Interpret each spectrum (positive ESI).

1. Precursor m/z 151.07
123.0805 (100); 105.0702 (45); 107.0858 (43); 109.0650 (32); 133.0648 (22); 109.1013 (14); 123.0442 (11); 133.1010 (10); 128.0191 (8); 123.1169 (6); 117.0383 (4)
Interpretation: Not annotated. RT 0.6 min.

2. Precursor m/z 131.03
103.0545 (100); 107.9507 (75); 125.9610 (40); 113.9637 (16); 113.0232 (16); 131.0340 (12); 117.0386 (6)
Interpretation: No annotation. RT 0.6 min.

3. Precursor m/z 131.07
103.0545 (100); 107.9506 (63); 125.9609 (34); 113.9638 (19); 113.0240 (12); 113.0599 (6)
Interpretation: Fragments with one fitting formula: 113.0599 C6H9O2+. RT 0.6 min.

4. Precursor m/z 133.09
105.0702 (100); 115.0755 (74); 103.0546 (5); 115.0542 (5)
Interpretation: Fragments with one fitting formula: 105.0702 C8H9+, 103.0546 C8H7+. RT 0.7 min.

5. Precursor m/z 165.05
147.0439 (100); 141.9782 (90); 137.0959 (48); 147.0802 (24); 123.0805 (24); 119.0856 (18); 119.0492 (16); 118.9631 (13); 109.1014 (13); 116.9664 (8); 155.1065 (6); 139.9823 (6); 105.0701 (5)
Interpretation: Fragments with one fitting formula: 105.0701 C8H9+. RT 0.7 min.

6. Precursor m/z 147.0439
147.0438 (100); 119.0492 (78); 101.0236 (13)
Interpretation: No confident match or formula. RT 0.8 min.

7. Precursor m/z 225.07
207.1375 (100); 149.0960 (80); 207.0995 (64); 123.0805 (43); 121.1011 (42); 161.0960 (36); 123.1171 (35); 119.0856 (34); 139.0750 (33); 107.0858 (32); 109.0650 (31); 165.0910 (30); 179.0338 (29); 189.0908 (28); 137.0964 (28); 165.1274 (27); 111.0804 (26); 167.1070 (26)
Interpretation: Fragments with one fitting formula: 149.0960 C10H13O+, 137.0964 C9H13O+, 123.0805 C8H11O+, 119.0856 C9H11+, 111.0804 C7H11O+, 109.0650 C7H9O+, 107.0858 C8H11+. RT 0.9 min.

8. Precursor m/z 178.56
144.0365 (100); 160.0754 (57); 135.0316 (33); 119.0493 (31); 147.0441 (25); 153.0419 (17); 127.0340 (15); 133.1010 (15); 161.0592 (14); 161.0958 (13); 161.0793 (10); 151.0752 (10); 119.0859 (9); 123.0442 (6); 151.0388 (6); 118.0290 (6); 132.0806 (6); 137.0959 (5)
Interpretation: Not annotated. RT 0.9 min.

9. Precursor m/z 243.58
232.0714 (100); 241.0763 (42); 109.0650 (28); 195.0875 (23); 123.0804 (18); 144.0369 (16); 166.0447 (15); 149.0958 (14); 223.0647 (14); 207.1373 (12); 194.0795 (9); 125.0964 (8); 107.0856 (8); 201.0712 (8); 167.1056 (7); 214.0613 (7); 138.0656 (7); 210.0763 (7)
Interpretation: Not annotated. RT 0.9 min.

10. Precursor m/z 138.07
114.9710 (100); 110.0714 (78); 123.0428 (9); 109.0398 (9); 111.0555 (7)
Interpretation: Unassigned. RT 1.0 min.

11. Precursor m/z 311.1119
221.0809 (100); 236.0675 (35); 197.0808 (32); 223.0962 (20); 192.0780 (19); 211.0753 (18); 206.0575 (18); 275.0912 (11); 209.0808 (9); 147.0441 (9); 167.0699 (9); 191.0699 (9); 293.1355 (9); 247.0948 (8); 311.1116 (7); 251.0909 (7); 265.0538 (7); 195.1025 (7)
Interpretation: Unassigned. RT 1.4 min.

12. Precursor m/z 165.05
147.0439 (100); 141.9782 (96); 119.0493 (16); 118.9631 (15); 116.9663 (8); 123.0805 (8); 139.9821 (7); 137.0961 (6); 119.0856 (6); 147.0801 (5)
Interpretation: Unassigned. RT 1.4 min.

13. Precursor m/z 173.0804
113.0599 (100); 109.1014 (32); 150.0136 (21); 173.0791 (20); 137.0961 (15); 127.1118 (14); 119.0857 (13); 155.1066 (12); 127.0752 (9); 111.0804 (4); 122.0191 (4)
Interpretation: Fragments with one fitting formula: 127.0752 C7H11O2+, 119.0857 C9H11+, 113.0599 C6H9O2+. RT 1.7 min.

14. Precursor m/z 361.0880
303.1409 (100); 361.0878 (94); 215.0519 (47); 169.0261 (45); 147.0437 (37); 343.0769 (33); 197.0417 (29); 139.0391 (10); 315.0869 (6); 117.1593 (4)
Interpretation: Fragments with one fitting formula: 139.0391 C7H7O3+. RT 1.8 min.

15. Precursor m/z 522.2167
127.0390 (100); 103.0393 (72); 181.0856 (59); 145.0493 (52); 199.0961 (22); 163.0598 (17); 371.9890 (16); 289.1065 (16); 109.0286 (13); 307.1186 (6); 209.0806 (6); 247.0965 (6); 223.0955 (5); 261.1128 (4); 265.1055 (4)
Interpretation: Fragments with one fitting formula: 127.0390 C6H7O3+, 109.0286 C6H5O2+, 103.0393 C4H7O3+. RT 2.1 min.

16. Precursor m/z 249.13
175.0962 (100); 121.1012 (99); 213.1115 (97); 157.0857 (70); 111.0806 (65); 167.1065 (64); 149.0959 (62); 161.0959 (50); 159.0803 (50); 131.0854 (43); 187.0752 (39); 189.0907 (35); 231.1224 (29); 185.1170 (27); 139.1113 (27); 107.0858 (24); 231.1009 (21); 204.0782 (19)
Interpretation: Fragments with one fitting formula: 149.0959 C10H13O+, 131.0854 C10H11+, 111.0806 C7H11O+, 107.0858 C8H11+. RT 2.2 min.

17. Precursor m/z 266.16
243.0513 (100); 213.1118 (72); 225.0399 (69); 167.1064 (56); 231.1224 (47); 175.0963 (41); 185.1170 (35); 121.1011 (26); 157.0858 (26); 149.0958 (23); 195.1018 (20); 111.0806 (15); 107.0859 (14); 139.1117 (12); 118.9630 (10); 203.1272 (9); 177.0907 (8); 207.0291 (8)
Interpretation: Unknown. RT 2.2 min.

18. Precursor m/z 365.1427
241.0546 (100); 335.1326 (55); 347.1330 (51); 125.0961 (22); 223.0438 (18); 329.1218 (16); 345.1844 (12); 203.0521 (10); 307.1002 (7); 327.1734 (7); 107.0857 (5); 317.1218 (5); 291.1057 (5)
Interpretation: Fragments with one fitting formula: 125.0961 C8H13O+, 107.0857 C8H11+. RT 2.3 min.

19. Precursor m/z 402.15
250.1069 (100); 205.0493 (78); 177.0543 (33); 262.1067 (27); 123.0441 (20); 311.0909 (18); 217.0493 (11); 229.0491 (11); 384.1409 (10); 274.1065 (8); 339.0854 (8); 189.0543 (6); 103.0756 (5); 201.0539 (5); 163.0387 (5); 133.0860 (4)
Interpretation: Fragments with one fitting formula: 123.0441 C7H7O2+, 103.0756 C5H11O2+. RT 2.4 min.

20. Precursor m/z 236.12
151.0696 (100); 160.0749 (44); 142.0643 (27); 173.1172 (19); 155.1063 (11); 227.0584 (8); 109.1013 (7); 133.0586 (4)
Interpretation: Fragments with one fitting formula: 173.1172 C9H17O3+, 109.1013 C8H13+. RT 2.5 min.

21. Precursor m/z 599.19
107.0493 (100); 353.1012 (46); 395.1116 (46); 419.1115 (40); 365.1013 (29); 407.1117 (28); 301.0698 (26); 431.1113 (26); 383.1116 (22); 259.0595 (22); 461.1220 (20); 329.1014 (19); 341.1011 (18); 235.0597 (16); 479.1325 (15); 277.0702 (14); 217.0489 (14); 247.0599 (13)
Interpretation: Fragments with one fitting formula: 107.0493 C7H7O+. RT 2.6 min.

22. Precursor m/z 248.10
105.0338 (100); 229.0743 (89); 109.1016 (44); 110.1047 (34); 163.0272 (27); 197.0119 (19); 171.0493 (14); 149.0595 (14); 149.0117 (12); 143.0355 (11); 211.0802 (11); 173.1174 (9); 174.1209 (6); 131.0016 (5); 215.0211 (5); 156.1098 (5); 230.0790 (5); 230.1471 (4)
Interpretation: Not annotated. RT 2.8 min.

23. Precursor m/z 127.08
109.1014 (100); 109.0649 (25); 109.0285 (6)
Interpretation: No confident match or formula. RT 2.9 min.

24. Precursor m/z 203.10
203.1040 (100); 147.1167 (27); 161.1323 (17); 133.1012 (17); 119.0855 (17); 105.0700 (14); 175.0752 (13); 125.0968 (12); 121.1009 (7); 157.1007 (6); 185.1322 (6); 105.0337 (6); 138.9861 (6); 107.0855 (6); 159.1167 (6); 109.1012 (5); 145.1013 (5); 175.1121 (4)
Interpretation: Unknown. RT 3.5 min.

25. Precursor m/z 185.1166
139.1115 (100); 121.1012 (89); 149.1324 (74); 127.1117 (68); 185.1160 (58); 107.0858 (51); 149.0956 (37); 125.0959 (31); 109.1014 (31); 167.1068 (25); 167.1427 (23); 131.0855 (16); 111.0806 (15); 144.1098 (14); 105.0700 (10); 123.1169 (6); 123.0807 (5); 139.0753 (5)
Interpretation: Fragments with one fitting formula: 167.1068 C10H15O2+, 139.1115 C9H15O+, 127.1117 C8H15O+, 125.0959 C8H13O+, 123.1169 C9H15+, 123.0807 C8H11O+, 111.0806 C7H11O+, 109.1014 C8H13+, 107.0858 C8H11+. RT 3.9 min.

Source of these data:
The study covers: Homo sapiens, Felis catus
Acquired on: qExactive
Method: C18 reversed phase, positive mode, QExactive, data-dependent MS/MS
Extract: 70% methanol swab extract
Project: Fermentation Festival Samples GNPS
